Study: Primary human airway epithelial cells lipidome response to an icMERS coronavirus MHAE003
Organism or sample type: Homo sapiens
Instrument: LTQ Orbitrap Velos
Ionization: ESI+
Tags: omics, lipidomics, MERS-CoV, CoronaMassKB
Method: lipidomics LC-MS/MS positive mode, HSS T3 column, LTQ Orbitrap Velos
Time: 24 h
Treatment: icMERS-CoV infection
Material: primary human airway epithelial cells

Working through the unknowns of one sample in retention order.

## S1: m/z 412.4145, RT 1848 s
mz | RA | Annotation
95.0855 | 12 | C7H11+
97.1012 | 5 | C7H13+
99.0917 | 4 | 
107.0852 | 2 | C8H11+
109.1012 | 8 | C8H13+
111.1164 | 4 | C8H15+
113.0961 | 18 | C7H13O+
123.1169 | 11 | C9H15+
137.1321 | 4 | C10H17+
140.1062 | 3 | C8H14NO+
140.1433 | 6 | C9H18N+
141.1272 | 2 | C9H17O+
141.1466 | 3 | 
156.1383 | 25 | C9H18NO+
225.1457 | 3 | 
226.1488 | 2 | 
268.3003 | 2 | C18H38N+
296.3311 | 21 | C20H42N+
298.3080 | 3 | 
300.3279 | 4 | C19H42NO+
310.3468 | 9 | C21H44N+
311.3466 | 3 | 
341.3597 | 3 | 
352.3571 | 8 | C23H46NO+
366.3727 | 9 | C24H48NO+
370.3650 | 2 | 
394.3985 | 12 | 
412.4148 | 100 | precursor
Interpretation: Tentative composition C26H54NO2+.

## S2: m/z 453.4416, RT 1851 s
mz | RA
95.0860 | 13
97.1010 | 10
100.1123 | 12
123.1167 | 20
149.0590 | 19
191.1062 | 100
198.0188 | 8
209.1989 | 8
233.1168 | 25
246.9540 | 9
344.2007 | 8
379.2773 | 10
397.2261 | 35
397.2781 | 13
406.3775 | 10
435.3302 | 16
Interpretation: Tentative composition C28H57N2O2+. Another ion of the same compound would help confirm this.

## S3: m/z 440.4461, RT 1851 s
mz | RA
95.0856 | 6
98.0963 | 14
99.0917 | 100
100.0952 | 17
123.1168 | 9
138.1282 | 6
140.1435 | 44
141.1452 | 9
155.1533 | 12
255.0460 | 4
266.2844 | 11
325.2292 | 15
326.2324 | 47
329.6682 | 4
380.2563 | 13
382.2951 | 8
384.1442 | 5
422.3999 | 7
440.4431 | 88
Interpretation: Tentative composition C28H58NO2+. A better scan would help confirm this.

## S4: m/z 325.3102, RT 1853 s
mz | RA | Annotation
93.0702 | 12 | C7H9+
95.0856 | 68 | C7H11+
97.1012 | 55 | C7H13+
99.0805 | 22 | C6H11O+
107.0856 | 24 | C8H11+
109.1013 | 70 | C8H13+
111.0807 | 14 | C7H11O+
111.0917 | 20 | 
111.1168 | 39 | C8H15+
114.0914 | 10 | 
121.1014 | 29 | C9H13+
123.1167 | 54 | C9H15+
135.0800 | 10 | 
135.1167 | 17 | C10H15+
137.1321 | 19 | C10H17+
149.1323 | 21 | C11H17+
151.1481 | 15 | C11H19+
163.1486 | 10 | C12H19+
181.1692 | 26 | 
241.1449 | 15 | 
241.1553 | 15 | 
269.1672 | 100 | 
282.3158 | 33 | 
283.3196 | 10 | 
292.3010 | 11 | 
293.2949 | 89 | 
297.2213 | 25 | 
307.3113 | 14 | 
Interpretation: Likely formula C21H40O2 ([M+H]+, ion C21H41O2+).

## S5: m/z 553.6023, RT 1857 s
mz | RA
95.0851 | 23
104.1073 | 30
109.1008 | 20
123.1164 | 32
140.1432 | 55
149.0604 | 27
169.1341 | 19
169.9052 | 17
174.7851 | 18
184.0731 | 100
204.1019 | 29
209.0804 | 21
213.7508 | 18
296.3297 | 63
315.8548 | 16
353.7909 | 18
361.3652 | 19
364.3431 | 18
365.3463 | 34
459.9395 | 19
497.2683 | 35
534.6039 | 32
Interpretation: Low-mass fragments fit 169.1341 C9H17N2O+, 140.1432 C9H18N+, 123.1164 C9H15+, 109.1008 C8H13+, 104.1073 C5H14NO+, 95.0851 C7H11+.

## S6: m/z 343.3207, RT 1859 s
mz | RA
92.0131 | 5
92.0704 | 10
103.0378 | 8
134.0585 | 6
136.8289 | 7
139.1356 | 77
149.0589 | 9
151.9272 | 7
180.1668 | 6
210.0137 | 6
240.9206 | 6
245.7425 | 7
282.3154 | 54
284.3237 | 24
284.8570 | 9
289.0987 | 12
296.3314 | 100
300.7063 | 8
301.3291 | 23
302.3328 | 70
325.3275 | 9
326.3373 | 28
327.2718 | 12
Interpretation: Tentative composition C21H43O3+. Another ion of the same compound would help confirm this. Much of the strong signal is not assigned to this ion.

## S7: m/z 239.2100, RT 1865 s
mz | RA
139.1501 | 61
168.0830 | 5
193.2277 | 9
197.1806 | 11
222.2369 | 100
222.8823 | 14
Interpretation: Composition C14H27N2O+; not identified further. A better scan would help confirm this. Much of the strong signal is not assigned to this ion.

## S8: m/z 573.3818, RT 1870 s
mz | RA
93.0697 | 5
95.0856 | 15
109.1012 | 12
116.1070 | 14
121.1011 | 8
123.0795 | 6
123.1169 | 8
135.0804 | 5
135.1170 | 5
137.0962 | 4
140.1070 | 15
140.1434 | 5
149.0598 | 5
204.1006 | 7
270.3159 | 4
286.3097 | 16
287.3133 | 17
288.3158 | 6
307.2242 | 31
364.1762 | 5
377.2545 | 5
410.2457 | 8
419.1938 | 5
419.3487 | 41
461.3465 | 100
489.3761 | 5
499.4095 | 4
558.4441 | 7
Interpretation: Low-mass fragments fit 123.1169 C9H15+, 121.1011 C9H13+, 109.1012 C8H13+, 95.0856 C7H11+, 93.0697 C7H9+.

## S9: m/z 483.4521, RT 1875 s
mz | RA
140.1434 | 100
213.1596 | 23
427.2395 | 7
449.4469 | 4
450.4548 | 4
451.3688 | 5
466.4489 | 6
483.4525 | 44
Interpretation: Low-mass fragments fit 140.1434 C9H18N+. Candidate ion formulas, none certain: C29H59N2O3+ (score 0.25, explains 74%).

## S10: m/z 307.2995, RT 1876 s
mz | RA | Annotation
95.0856 | 22 | C7H11+
97.1013 | 27 | C7H13+
98.0965 | 9 | 
107.0856 | 9 | C8H11+
109.1012 | 24 | C8H13+
111.0805 | 10 | C7H11O+
111.1169 | 22 | C8H15+
121.1012 | 14 | C9H13+
123.1169 | 26 | C9H15+
125.0961 | 11 | C8H13O+
135.1168 | 10 | C10H15+
137.1325 | 13 | C10H17+
138.1277 | 14 | 
139.1117 | 11 | C9H15O+
149.1324 | 11 | C11H17+
151.1480 | 7 | C11H19+
153.1281 | 8 | C10H17O+
153.1376 | 7 | 
163.1480 | 11 | C12H19+
165.1637 | 7 | C12H21+
177.1637 | 10 | C13H21+
178.1589 | 11 | 
181.1585 | 8 | C12H21O+
191.1794 | 7 | C14H23+
195.1741 | 7 | C13H23O+
205.1950 | 7 | C15H25+
289.2891 | 11 | C21H37+
307.2990 | 100 | precursor
Interpretation: Composition C21H39O+; not identified further.

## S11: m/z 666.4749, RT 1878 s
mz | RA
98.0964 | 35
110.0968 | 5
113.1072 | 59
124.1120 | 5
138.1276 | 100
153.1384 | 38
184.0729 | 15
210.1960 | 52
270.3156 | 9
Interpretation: Low-mass fragments fit 153.1384 C9H17N2+, 138.1276 C9H16N+, 124.1120 C8H14N+, 113.1072 C6H13N2+, 110.0968 C7H12N+, 98.0964 C6H12N+.

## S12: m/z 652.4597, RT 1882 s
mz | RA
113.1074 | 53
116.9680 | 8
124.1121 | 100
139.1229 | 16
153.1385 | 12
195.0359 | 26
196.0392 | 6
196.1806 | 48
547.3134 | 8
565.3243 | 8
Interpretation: Low-mass fragments fit 153.1385 C9H17N2+, 139.1229 C8H15N2+, 124.1121 C8H14N+, 113.1074 C6H13N2+.

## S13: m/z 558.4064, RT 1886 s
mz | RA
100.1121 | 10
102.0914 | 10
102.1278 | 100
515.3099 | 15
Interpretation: Low-mass fragments fit 102.1278 C6H16N+, 100.1121 C6H14N+. Candidate ion formulas, none certain: C34H57NO3P+ (score 0.10, explains 73%).

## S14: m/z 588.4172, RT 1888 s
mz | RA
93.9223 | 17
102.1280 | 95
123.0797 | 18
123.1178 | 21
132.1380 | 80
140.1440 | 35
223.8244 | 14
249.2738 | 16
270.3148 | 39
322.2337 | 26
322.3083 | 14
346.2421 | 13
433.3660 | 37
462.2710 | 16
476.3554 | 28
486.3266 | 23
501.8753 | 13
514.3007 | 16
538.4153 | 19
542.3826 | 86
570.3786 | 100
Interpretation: Low-mass fragments fit 140.1440 C9H18N+, 132.1380 C7H18NO+, 123.1178 C9H15+, 102.1280 C6H16N+.

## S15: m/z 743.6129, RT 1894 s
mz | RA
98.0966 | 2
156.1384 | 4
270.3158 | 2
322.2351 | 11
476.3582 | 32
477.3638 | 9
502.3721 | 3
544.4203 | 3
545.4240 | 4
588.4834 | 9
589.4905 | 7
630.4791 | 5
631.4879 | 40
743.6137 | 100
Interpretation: Candidate ion formulas, none certain: C42H83N2O8+ (score 0.20, explains 95%).

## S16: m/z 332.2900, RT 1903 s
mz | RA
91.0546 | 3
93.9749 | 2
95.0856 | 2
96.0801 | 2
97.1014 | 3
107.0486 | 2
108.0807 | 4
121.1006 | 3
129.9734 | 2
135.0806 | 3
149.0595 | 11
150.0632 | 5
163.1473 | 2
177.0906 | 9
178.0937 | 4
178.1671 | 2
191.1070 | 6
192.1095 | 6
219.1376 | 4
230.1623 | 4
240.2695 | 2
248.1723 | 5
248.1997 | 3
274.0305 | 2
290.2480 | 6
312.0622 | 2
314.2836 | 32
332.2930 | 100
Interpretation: Low-mass fragments fit 121.1006 C9H13+, 108.0807 C7H10N+, 97.1014 C7H13+, 96.0801 C6H10N+, 95.0856 C7H11+, 91.0546 C7H7+.

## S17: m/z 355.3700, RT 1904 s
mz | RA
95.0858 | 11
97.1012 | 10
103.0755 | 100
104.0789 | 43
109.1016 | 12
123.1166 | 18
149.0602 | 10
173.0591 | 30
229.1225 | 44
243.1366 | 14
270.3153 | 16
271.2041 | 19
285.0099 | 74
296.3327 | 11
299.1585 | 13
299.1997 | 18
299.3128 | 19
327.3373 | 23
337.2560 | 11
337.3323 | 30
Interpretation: Low-mass fragments fit 123.1166 C9H15+, 109.1016 C8H13+, 97.1012 C7H13+, 95.0858 C7H11+.

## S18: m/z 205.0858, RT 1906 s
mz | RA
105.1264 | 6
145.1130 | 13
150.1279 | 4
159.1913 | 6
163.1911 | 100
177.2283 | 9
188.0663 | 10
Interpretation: Composition C12H13O3+; not identified further. A better scan would help confirm this. Much of the strong signal is not assigned to this ion.

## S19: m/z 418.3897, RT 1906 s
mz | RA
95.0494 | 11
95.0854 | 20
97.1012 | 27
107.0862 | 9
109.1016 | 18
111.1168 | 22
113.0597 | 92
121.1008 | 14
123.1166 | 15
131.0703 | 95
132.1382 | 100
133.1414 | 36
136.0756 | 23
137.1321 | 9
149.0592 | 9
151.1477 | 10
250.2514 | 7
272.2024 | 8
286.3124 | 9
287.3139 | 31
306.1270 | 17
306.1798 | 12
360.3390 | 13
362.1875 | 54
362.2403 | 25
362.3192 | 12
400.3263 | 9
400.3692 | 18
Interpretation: Low-mass fragments fit 151.1477 C11H19+, 137.1321 C10H17+, 132.1382 C7H18NO+, 123.1166 C9H15+, 121.1008 C9H13+, 111.1168 C8H15+, 109.1016 C8H13+, 107.0862 C8H11+, 97.1012 C7H13+, 95.0854 C7H11+, 95.0494 C6H7O+. Candidate ion formulas, none certain: C24H52NO4+ (score 0.13, explains 60%).
